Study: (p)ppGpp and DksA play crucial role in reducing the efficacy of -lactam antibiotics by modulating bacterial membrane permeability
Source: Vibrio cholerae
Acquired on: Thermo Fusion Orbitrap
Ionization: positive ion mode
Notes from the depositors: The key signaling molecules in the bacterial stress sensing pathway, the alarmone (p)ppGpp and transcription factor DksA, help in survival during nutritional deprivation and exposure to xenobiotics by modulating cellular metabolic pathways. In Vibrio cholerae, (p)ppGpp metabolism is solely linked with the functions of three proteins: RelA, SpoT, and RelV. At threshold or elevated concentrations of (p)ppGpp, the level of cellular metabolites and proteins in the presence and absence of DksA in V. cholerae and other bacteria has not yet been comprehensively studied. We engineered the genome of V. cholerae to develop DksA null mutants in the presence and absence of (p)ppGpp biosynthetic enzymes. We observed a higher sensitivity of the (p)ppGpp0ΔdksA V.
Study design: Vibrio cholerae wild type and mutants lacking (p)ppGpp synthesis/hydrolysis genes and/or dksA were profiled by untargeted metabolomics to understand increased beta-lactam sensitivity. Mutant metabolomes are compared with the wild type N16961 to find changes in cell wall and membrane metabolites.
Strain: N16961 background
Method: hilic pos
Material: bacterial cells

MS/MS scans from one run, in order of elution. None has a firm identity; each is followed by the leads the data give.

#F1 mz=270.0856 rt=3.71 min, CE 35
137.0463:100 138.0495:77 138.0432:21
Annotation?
No formula scored well. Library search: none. The spectrum may be mixed.

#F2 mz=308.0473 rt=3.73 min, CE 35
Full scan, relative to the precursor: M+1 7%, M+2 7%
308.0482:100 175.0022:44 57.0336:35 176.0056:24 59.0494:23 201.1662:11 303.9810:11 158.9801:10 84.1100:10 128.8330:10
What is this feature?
[M+K]+ of C10H12N4O5; probably Inosine, O=c1nc[nH]c2c1ncn2C1OC(CO)C(O)C1O or a near isomer. The selected precursor is its M+1 isotope peak.

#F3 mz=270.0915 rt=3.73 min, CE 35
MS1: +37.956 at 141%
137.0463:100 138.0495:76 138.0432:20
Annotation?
Tentatively Inosine, O=c1nc[nH]c2c1ncn2C1OC(CO)C(O)C1O (C10H12N4O5, [M+H]+). The selected precursor is its M+1 isotope peak.

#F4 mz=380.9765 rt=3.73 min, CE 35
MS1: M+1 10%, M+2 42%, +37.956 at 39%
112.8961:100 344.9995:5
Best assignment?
Likely inorganic or metal-containing ion. This scan alone may not settle the call.

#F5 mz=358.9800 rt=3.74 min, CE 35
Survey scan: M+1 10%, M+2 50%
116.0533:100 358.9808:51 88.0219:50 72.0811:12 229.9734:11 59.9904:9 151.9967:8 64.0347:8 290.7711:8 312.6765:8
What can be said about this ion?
Reads as aluminium adduct ion (AlC15H8O7S+).

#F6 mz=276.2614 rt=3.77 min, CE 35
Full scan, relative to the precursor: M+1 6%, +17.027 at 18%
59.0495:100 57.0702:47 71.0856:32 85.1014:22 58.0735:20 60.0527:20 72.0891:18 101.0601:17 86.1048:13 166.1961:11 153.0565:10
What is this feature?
Ion C16H35O3+, likely [M+H]+ of C16H34O3; structure open. The selected precursor is its M+1 isotope peak.

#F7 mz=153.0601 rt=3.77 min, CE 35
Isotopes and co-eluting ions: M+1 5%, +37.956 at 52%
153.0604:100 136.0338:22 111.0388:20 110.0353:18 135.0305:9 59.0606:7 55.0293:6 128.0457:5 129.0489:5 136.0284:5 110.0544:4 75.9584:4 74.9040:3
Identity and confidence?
The ion is C5H6N5O+. The selected precursor is its M+1 isotope peak.

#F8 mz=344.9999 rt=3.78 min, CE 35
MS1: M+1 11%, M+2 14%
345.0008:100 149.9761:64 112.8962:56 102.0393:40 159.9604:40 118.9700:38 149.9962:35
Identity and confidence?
Likely inorganic or metal-containing ion.

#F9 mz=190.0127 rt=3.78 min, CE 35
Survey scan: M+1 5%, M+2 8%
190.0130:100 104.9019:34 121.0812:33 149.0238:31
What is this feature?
The ion is C5H5KN5O+. This ion alone may not settle the call.

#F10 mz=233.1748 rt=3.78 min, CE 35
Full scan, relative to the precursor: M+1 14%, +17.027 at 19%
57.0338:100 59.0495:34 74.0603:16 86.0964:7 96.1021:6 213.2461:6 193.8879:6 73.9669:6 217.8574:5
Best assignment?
The ion is C12H25O4+. This scan alone may not settle the call.
Fragment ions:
- 57.0338 C3H5O+ (loss of C9H20O3)
- 59.0495 C3H7O+ (loss of C9H18O3)
Possible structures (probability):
- Tetrapropylene glycol, CC(O)COC(C)COC(C)COC(C)CO as [M+H-H2O]+, p=0.04
- CC=COCC(C)OCC(C)OCC(C)O as [M+H]+, p=0.04
- CC=COC(C)COCC(C)OCC(C)O as [M+H]+ (in silico), p=0.03
- not listed, p=0.89

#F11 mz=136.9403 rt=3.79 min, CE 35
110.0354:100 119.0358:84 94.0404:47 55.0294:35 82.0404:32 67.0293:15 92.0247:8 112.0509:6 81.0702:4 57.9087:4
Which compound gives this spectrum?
No formula scored well. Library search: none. The spectrum may be mixed.

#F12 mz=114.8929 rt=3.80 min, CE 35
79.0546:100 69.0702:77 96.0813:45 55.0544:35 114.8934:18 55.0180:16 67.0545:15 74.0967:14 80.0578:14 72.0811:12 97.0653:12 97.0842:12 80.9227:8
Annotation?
No formula scored well. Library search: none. The spectrum may be mixed.

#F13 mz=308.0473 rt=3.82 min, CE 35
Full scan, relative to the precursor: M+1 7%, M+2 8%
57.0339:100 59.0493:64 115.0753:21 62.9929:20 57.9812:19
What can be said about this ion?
No formula scored well. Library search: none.

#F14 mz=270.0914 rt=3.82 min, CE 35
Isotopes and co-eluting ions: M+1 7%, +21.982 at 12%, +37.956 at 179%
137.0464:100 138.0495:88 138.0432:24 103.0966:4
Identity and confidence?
Tentatively Inosine, O=c1nc[nH]c2c1ncn2C1OC(CO)C(O)C1O (C10H12N4O5, [M+H]+). The selected precursor is its M+1 isotope peak.

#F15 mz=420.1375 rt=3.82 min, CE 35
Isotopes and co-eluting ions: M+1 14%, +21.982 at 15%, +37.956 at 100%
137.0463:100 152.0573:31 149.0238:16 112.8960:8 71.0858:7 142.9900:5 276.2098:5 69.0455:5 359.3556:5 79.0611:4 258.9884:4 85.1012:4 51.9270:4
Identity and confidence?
No formula scored well. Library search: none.

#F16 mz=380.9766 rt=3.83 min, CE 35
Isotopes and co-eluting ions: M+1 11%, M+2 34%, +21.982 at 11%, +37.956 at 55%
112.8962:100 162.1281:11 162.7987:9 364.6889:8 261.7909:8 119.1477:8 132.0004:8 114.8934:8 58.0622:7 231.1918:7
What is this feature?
Likely inorganic or metal-containing ion.

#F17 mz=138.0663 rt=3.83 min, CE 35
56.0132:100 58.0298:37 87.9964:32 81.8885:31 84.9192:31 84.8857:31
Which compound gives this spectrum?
Tentative composition C6H8N3O+. The spectrum may be mixed.
Fragment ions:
- 56.0132 C2H2NO+ (loss of C4H6N2)
- 58.0298 C2H4NO+ (loss of C4H4N2)
Possible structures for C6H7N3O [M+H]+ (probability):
- 2-methyl-3-(1,2,4-oxadiazol-5-yl)propanenitrile, CC(C#N)Cc1ncno1, p=0.11
- not listed, p=0.89

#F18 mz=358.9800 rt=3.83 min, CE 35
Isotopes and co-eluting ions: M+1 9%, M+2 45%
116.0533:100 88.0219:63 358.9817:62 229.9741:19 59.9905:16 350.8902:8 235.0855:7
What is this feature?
Reads as aluminium adduct ion (AlC15H8O7S+).

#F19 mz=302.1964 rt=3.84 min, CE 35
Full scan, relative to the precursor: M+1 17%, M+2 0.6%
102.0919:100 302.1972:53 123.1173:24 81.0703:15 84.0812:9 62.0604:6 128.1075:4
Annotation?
Tentatively CC1(C)CC(OC(=O)CCC(=O)O)CC(C)(C)N1CCO (C15H27NO5, [M+H]+).
Fragment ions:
- 62.0604 C2H8NO+
- 81.0703 C6H9+
- 84.0812 C5H10N+
- 102.0919 C5H12NO+
- 123.1173 C9H15+ (loss of C6H13NO5)
- 128.1075 C7H14NO+ (loss of C8H14O4)
- 302.1972 C15H28NO5+ precursor
Possible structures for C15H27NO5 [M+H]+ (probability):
- CC1(C)CC(OC(=O)CCC(=O)O)CC(C)(C)N1CCO, p=0.65
- CC1(C)CC(O)CC(C)(C)N1CCOC(=O)CCC(=O)O, p=0.05
- CCON1C(C)(C)CC(OC(=O)CCC(=O)O)CC1(C)C, p=0.04
- CC(O)N1C(C)(C)CC(OC(=O)CCC(=O)O)CC1(C)C, p=0.03
- not listed, p=0.23
